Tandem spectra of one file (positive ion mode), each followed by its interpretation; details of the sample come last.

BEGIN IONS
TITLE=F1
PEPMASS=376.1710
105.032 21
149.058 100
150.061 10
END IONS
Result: Composition C20H26NO6+; not identified further. This scan alone may not settle the call. Much of the strong signal is not assigned to this ion. Eluted at 6.1 min.

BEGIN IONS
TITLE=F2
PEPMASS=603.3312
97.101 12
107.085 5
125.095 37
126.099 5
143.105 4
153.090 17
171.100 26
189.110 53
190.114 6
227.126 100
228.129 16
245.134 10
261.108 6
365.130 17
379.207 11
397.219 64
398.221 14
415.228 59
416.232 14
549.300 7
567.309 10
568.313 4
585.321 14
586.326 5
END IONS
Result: Best ion formula, uncertain: C30H51O12+. Eluted at 5.8 min.
Fragment ions: m/z 397.219 C21H33O7+; m/z 245.134 C19H17+; m/z 227.126 C12H19O4+; m/z 171.100 C9H15O3+; m/z 153.090 C9H13O2+; m/z 143.105 C8H15O2+; m/z 125.095 C8H13O+; m/z 107.085 C8H11+; m/z 97.101 C7H13+

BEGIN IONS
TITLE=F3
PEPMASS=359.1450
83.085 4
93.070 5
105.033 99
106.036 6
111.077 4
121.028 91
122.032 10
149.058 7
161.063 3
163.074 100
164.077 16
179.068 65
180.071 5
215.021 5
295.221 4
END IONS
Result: Ion C20H23O6+, likely [M+H]+ of C20H22O6; structure open. This scan alone may not settle the call. Confidence 0.86. Eluted at 5.9 min.
Fragment ions: m/z 121.028 C7H5O2+; m/z 105.033 C7H5O+; m/z 93.070 C7H9+

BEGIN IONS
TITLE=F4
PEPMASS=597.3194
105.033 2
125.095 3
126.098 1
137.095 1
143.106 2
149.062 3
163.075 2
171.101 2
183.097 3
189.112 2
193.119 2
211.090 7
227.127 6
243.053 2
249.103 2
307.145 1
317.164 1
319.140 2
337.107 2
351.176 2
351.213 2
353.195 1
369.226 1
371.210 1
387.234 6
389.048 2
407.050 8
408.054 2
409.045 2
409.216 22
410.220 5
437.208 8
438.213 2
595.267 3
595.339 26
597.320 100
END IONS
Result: Composition C29H50NaO11+; not identified further. This scan alone may not settle the call. Eluted at 5.7 min.

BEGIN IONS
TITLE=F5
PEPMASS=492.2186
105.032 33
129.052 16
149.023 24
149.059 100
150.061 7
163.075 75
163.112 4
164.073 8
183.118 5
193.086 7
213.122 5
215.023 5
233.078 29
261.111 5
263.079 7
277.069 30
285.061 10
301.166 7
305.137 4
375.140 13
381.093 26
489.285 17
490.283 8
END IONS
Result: Ion C25H34NO9+, likely [M+NH4]+ of C25H30O9; structure open. This ion alone may not settle the call. Confidence 0.80. Eluted at 5.7 min.
Fragment ions: m/z 375.140 C20H23O7+; m/z 305.137 C17H21O5+; m/z 301.166 C15H25O6+; m/z 285.061 C12H13O8+; m/z 277.069 C14H13O6+; m/z 261.111 C15H17O4+; m/z 193.086 C11H13O3+; m/z 183.118 C14H15+; m/z 163.112 C11H15O+; m/z 163.075 C10H11O2+; m/z 149.059 C9H9O2+; m/z 149.023 C8H5O3+; m/z 105.032 C7H5O+

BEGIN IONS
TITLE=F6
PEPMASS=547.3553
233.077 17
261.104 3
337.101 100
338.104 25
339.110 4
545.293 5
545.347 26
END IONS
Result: Best ion formula, uncertain: C28H51O10+. This scan alone may not settle the call. Much of the strong signal is not assigned to this ion. Eluted at 5.8 min.

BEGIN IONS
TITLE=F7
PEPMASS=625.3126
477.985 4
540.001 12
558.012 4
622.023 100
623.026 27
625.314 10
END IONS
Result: Best ion formula, uncertain: C30H50NaO12+. This scan alone may not settle the call. Much of the strong signal is not assigned to this ion. Eluted at 5.8 min.

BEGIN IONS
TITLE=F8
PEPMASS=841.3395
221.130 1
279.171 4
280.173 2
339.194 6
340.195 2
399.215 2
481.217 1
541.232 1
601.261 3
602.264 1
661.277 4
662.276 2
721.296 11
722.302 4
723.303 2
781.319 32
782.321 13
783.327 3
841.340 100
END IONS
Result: Mass differences fit C2H4O2 to 781.319, C6H12O6 to 661.277. Formula: undetermined. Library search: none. Eluted at 5.7 min.

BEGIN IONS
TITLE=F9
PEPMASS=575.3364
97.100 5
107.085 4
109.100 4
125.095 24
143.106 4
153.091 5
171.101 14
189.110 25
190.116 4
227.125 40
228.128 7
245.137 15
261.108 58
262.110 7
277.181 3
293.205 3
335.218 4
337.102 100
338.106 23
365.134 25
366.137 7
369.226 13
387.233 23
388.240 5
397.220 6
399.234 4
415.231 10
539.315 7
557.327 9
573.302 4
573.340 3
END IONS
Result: Best ion formula, uncertain: C29H51O11+. Much of the strong signal is not assigned to this ion. Eluted at 5.8 min.

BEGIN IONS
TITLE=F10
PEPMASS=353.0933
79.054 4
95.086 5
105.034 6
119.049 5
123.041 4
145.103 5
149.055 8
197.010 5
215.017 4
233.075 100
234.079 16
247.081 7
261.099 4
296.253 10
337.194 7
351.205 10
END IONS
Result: Ranked ion formulas (unconfirmed): C14H17N4O5S+ 0.09. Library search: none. Eluted at 6.2 min.

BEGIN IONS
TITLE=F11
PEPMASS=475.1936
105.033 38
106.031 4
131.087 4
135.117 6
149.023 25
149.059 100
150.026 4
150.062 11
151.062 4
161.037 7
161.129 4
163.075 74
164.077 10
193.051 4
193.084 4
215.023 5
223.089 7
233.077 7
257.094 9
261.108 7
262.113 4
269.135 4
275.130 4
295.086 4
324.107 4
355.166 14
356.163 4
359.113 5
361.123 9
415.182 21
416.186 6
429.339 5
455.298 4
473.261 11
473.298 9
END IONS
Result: Ion C25H31O9+, likely [M+H]+ of C25H30O9; structure open. This ion alone may not settle the call. Confidence 0.84. Eluted at 5.7 min.
Fragment ions: m/z 359.113 C19H19O7+; m/z 275.130 C16H19O4+; m/z 257.094 C19H13O+; m/z 193.051 C10H9O4+; m/z 163.075 C10H11O2+; m/z 149.059 C9H9O2+; m/z 149.023 C8H5O3+; m/z 135.117 C10H15+; m/z 105.033 C7H5O+

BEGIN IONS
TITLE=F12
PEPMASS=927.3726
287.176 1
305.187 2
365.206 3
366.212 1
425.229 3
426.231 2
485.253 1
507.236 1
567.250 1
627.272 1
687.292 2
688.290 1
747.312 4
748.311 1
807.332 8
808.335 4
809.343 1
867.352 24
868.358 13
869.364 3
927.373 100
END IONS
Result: Mass differences fit C2H4O2 to 867.352, C6H12O6 to 747.312. Formula: undetermined. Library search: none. Eluted at 5.9 min.

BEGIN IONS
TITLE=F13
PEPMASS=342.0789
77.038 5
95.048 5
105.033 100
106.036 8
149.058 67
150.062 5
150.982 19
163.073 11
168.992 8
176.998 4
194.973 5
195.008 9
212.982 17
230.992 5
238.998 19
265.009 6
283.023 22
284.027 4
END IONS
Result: Formula: undetermined. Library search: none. Eluted at 6.0 min.

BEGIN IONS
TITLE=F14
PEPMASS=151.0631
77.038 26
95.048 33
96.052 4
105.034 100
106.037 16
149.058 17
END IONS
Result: Ion C6H7N4O+, likely [M+H]+ of C6H6N4O; structure open. This scan alone may not settle the call. Confidence 0.78. Eluted at 6.0 min.

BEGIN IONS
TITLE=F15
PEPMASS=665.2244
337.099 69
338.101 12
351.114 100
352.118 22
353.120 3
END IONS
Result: Ranked ion formulas (unconfirmed): C35H37O13+ 0.17. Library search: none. Eluted at 6.4 min.

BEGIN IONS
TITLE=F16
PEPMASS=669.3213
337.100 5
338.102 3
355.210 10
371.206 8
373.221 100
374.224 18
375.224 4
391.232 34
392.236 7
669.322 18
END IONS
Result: Ranked ion formulas (unconfirmed): C37H50O9P+ 0.28. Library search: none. Eluted at 6.1 min.

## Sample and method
Organism: Homo sapiens
MS platform: maXis
Study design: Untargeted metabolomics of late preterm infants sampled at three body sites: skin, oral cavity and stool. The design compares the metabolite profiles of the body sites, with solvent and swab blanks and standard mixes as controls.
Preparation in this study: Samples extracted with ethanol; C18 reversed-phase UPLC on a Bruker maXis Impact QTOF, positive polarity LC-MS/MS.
Material: oral cavity swab
Clinical group: healthy late preterm infant
Method: C18 RP-UPLC maXis Impact positive mode
Keywords: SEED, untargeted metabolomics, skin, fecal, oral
